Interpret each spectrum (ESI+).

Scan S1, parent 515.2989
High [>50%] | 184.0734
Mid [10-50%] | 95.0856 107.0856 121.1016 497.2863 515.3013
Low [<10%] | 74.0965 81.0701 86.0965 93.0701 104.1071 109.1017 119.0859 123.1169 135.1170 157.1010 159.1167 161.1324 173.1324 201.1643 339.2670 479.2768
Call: By mass alone: 173.1324 C13H17+, 161.1324 C12H17+, 159.1167 C12H15+, 157.1010 C12H13+, 135.1170 C10H15+, 123.1169 C9H15+, 121.1016 C9H13+, 119.0859 C9H11+, 109.1017 C8H13+, 107.0856 C8H11+, 104.1071 C5H14NO+, 95.0856 C7H11+, 93.0701 C7H9+, 86.0965 C5H12N+, 81.0701 C6H9+, 74.0965 C4H12N+. Ranked ion formulas (unconfirmed): C24H44N4O6P+, score 0.09. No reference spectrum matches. RT 822 s.

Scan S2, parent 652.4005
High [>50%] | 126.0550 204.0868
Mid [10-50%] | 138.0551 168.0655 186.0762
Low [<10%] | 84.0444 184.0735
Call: By mass alone: 168.0655 C8H10NO3+, 138.0551 C7H8NO2+, 126.0550 C6H8NO2+, 84.0444 C4H6NO+. Ranked ion formulas (unconfirmed): C42H54NO5+, score 0.21. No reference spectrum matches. RT 822 s.

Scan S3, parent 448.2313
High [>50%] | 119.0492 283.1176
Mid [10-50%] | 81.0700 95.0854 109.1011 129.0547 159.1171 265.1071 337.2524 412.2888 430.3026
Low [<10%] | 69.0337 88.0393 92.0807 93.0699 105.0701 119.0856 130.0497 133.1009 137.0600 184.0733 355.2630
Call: By mass alone: 159.1171 C12H15+, 137.0600 C8H9O2+, 133.1009 C10H13+, 130.0497 C5H8NO3+, 129.0547 C6H9O3+, 119.0856 C9H11+, 109.1011 C8H13+, 105.0701 C8H9+, 95.0854 C7H11+, 93.0699 C7H9+, 88.0393 C3H6NO2+, 81.0700 C6H9+, 69.0337 C4H5O+. Formula: undetermined. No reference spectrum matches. RT 817 s.

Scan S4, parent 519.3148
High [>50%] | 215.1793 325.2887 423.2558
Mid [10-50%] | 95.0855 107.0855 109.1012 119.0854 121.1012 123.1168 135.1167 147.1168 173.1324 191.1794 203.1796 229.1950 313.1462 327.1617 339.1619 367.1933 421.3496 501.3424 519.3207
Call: By mass alone: 173.1324 C13H17+, 147.1168 C11H15+, 135.1167 C10H15+, 123.1168 C9H15+, 121.1012 C9H13+, 119.0854 C9H11+, 109.1012 C8H13+, 107.0855 C8H11+, 95.0855 C7H11+. Ranked ion formulas (unconfirmed): C30H47O5S+, score 0.14. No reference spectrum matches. RT 809 s.

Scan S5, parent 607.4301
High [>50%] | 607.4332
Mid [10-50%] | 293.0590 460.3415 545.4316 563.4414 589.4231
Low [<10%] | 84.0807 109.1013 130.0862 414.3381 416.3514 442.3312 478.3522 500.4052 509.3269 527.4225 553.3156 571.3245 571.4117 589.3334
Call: Ion formula probably C34H59N2O7+. (p = 0.63). RT 814 s.
Peak formulas, by exact mass: 84.0807 C5H10N+; 109.1013 C8H13+; 130.0862 C6H12NO2+; 414.3381 C27H44NO2+; 416.3514 C27H46NO2+; 442.3312 C28H44NO3+; 460.3415 C28H46NO4+; 478.3522 C28H48NO5+; 527.4225 C33H55N2O3+ loss of CH4O4; 545.4316 C33H57N2O4+ loss of CH2O3; 563.4414 C33H59N2O5+ loss of CO2; 571.4117 C34H55N2O5+ loss of 2 H2O; 589.4231 C34H57N2O6+ loss of H2O; 607.4332 C34H59N2O7+ precursor

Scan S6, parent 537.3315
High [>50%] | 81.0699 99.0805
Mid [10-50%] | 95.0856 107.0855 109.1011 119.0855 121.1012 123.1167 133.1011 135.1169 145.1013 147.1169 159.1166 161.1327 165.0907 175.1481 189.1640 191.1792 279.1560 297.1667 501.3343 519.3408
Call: By mass alone: 161.1327 C12H17+, 159.1166 C12H15+, 147.1169 C11H15+, 145.1013 C11H13+, 135.1169 C10H15+, 133.1011 C10H13+, 123.1167 C9H15+, 121.1012 C9H13+, 119.0855 C9H11+, 109.1011 C8H13+, 107.0855 C8H11+, 99.0805 C6H11O+, 95.0856 C7H11+, 81.0699 C6H9+. Formula: undetermined. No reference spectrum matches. RT 805 s.

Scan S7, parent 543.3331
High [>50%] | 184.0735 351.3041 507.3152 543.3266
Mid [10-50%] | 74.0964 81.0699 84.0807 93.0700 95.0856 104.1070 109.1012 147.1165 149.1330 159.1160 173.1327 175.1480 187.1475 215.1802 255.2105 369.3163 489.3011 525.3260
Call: Precursor loses 3 H2O to 489.3011. By mass alone: 173.1327 C13H17+, 149.1330 C11H17+, 147.1165 C11H15+, 109.1012 C8H13+, 104.1070 C5H14NO+, 95.0856 C7H11+, 93.0700 C7H9+, 84.0807 C5H10N+, 81.0699 C6H9+, 74.0964 C4H12N+. Possible markers: 104.1070 (choline), 84.0807 (lysine or pipecolate immonium). Formula: undetermined. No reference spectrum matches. RT 820 s.

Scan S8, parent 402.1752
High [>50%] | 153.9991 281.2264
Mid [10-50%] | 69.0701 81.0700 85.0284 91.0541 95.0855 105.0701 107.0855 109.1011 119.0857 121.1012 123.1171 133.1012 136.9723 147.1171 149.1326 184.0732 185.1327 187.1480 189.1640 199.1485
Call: By mass alone: 149.1326 C11H17+, 147.1171 C11H15+, 133.1012 C10H13+, 123.1171 C9H15+, 121.1012 C9H13+, 119.0857 C9H11+, 109.1011 C8H13+, 107.0855 C8H11+, 105.0701 C8H9+, 95.0855 C7H11+, 91.0541 C7H7+, 85.0284 C4H5O2+, 81.0700 C6H9+, 69.0701 C5H9+. Possible markers: 91.0541 (benzyl or tropylium). Formula: undetermined. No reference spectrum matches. RT 817 s.

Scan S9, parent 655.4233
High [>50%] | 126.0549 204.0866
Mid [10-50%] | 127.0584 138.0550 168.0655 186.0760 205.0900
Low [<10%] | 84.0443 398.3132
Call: Ion formula probably C35H60NO10+. What was isolated is the M+1 isotope of that ion. (p = 0.54). RT 805 s.

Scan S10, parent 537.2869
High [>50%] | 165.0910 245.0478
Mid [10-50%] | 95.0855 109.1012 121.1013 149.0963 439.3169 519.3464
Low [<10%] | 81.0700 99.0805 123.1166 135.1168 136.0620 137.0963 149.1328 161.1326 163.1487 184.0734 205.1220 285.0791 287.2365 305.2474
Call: By mass alone: 161.1326 C12H17+, 149.1328 C11H17+, 149.0963 C10H13O+, 137.0963 C9H13O+, 136.0620 C5H6N5+, 135.1168 C10H15+, 123.1166 C9H15+, 121.1013 C9H13+, 109.1012 C8H13+, 99.0805 C6H11O+, 95.0855 C7H11+, 81.0700 C6H9+. Formula: undetermined. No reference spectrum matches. RT 812 s.

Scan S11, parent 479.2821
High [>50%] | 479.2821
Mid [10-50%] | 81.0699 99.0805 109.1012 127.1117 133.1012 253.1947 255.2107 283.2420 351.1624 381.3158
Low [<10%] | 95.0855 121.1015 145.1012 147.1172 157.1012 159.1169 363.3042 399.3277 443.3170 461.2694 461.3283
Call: Ion formula probably C27H43O5S+. (p = 0.56). RT 816 s.
Peak formulas, by exact mass: 81.0699 C6H9+; 95.0855 C7H11+; 99.0805 C6H11O+; 109.1012 C8H13+; 121.1015 C9H13+; 127.1117 C8H15O+; 133.1012 C10H13+; 145.1012 C11H13+; 147.1172 C11H15+; 157.1012 C12H13+; 159.1169 C12H15+; 253.1947 C19H25+; 255.2107 C19H27+; 283.2420 C21H31+; 351.1624 C19H27O4S+; 381.3158 C27H41O+ loss of H2O4S; 479.2821 C27H43O5S+ precursor

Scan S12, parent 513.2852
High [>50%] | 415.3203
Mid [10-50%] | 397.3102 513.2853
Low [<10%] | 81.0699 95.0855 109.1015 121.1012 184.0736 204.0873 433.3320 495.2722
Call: By mass alone: 81.0699 C6H9+. Formula: undetermined. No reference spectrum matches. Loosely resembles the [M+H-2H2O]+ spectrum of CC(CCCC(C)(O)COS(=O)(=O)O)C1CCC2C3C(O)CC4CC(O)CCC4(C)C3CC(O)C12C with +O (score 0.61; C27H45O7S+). RT 815 s.

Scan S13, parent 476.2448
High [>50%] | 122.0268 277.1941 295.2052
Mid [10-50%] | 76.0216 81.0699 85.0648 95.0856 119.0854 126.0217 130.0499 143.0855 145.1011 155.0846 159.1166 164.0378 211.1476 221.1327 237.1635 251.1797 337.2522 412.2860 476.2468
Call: By mass alone: 159.1166 C12H15+, 145.1011 C11H13+, 143.0855 C11H11+, 130.0499 C5H8NO3+, 119.0854 C9H11+, 95.0856 C7H11+, 85.0648 C5H9O+, 81.0699 C6H9+. Ranked ion formulas (unconfirmed): C26H38NO5S+, score 0.24. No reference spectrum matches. RT 806 s.

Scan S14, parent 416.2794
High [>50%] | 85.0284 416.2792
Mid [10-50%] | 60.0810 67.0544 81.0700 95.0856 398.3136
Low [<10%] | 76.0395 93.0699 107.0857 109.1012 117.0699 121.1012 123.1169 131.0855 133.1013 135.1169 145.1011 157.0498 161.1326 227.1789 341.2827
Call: A weak lead: CAR 18:6, C25H37NO4, [M+H]+. (p = 0.68). RT 810 s.
Peak formulas, by exact mass: 60.0810 C3H10N+; 67.0544 C5H7+; 76.0395 C2H6NO2+; 81.0700 C6H9+; 85.0284 C4H5O2+; 93.0699 C7H9+; 95.0856 C7H11+; 107.0857 C8H11+; 109.1012 C8H13+; 117.0699 C9H9+; 121.1012 C9H13+; 123.1169 C9H15+; 131.0855 C10H11+; 133.1013 C10H13+; 135.1169 C10H15+; 145.1011 C11H13+; 157.0498 C7H9O4+; 161.1326 C12H17+; 227.1789 C17H23+; 341.2827 C24H37O+ loss of CHNO3; 416.2792 C25H38NO4+ precursor

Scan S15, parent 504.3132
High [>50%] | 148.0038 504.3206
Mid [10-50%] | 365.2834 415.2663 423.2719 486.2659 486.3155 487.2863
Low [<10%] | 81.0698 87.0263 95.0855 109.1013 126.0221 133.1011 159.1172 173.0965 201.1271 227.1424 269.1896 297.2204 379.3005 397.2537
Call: Precursor loses NH3 to 487.2863. By mass alone: 159.1172 C12H15+, 133.1011 C10H13+, 109.1013 C8H13+, 95.0855 C7H11+, 81.0698 C6H9+. Formula: undetermined. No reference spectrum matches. RT 807 s.

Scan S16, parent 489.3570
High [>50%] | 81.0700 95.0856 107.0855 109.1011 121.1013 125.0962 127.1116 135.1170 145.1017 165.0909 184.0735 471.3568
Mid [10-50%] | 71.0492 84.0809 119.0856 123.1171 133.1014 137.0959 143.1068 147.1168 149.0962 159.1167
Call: By mass alone: 159.1167 C12H15+, 149.0962 C10H13O+, 147.1168 C11H15+, 145.1017 C11H13+, 143.1068 C8H15O2+, 137.0959 C9H13O+, 135.1170 C10H15+, 133.1014 C10H13+, 127.1116 C8H15O+, 125.0962 C8H13O+, 123.1171 C9H15+, 121.1013 C9H13+, 119.0856 C9H11+, 109.1011 C8H13+, 107.0855 C8H11+, 95.0856 C7H11+, 84.0809 C5H10N+, 81.0700 C6H9+, 71.0492 C4H7O+. Possible markers: 84.0809 (lysine or pipecolate immonium). Formula: undetermined. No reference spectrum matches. RT 803 s.

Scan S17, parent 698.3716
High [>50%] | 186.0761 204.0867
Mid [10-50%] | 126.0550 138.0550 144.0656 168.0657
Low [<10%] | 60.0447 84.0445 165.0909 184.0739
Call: By mass alone: 168.0657 C8H10NO3+, 144.0656 C6H10NO3+, 138.0550 C7H8NO2+, 126.0550 C6H8NO2+, 60.0447 C2H6NO+. Ranked ion formulas (unconfirmed): C33H57NNaO13+, score 0.18. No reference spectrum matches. RT 811 s.

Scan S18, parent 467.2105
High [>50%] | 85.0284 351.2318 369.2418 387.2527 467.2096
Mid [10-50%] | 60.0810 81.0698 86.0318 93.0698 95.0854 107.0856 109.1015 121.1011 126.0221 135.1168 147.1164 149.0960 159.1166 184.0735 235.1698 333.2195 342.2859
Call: By mass alone: 159.1166 C12H15+, 149.0960 C10H13O+, 147.1164 C11H15+, 135.1168 C10H15+, 121.1011 C9H13+, 109.1015 C8H13+, 107.0856 C8H11+, 95.0854 C7H11+, 93.0698 C7H9+, 85.0284 C4H5O2+, 81.0698 C6H9+, 60.0810 C3H10N+. Possible markers: 85.0284 (the acylcarnitine marker). Formula: undetermined. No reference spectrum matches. RT 821 s.

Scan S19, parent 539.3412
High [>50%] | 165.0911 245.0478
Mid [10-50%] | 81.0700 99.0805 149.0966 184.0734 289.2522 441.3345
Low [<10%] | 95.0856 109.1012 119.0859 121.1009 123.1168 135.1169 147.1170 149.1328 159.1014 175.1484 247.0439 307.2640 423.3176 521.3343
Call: By mass alone: 165.0911 C10H13O2+, 149.1328 C11H17+, 149.0966 C10H13O+, 147.1170 C11H15+, 135.1169 C10H15+, 123.1168 C9H15+, 121.1009 C9H13+, 119.0859 C9H11+, 109.1012 C8H13+, 99.0805 C6H11O+, 95.0856 C7H11+, 81.0700 C6H9+. Formula: undetermined. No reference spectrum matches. RT 822 s.

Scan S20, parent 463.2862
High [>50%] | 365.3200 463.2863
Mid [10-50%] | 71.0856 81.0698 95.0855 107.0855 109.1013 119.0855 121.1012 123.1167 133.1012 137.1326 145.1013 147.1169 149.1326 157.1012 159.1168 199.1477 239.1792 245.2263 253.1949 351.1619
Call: By mass alone: 159.1168 C12H15+, 157.1012 C12H13+, 149.1326 C11H17+, 147.1169 C11H15+, 145.1013 C11H13+, 137.1326 C10H17+, 133.1012 C10H13+, 123.1167 C9H15+, 121.1012 C9H13+, 119.0855 C9H11+, 109.1013 C8H13+, 107.0855 C8H11+, 95.0855 C7H11+, 81.0698 C6H9+, 71.0856 C5H11+. Ranked ion formulas (unconfirmed): C27H43O4S+, score 0.33. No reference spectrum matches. RT 808 s.

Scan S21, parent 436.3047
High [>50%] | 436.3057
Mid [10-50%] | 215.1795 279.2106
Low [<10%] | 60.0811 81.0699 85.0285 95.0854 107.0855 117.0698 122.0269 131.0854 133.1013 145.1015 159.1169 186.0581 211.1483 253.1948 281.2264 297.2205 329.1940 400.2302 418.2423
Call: A weak lead: CAR 16:1;O, C23H43NO5, [M+Na]+. This ion alone may not settle the call. (p = 0.54). RT 815 s.
Peak formulas, by exact mass: 60.0811 C3H10N+; 81.0699 C6H9+; 85.0285 C4H5O2+; 95.0854 C7H11+; 107.0855 C8H11+; 117.0698 C9H9+; 131.0854 C10H11+; 133.1013 C10H13+; 145.1015 C11H13+; 159.1169 C12H15+; 211.1483 C16H19+; 215.1795 C16H23+; 279.2106 C21H27+; 281.2264 C21H29+; 297.2205 C21H29O+; 436.3057 C23H43NNaO5+ precursor

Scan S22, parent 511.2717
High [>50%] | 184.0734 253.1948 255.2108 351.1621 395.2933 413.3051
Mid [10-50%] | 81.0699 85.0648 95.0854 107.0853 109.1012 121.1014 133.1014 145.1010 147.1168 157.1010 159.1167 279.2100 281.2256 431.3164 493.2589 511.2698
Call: Precursor loses SO3 to 431.3164. By mass alone: 159.1167 C12H15+, 157.1010 C12H13+, 147.1168 C11H15+, 145.1010 C11H13+, 133.1014 C10H13+, 121.1014 C9H13+, 109.1012 C8H13+, 107.0853 C8H11+, 95.0854 C7H11+, 85.0648 C5H9O+, 81.0699 C6H9+. Ranked ion formulas (unconfirmed): C30H40ClN2O3+, score 0.09. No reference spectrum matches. RT 823 s.

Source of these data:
Organism or sample type: Homo sapiens
Sample: material: meconium; method: LC-MS/MS positive, data-dependent MS2 setting IE1
Study: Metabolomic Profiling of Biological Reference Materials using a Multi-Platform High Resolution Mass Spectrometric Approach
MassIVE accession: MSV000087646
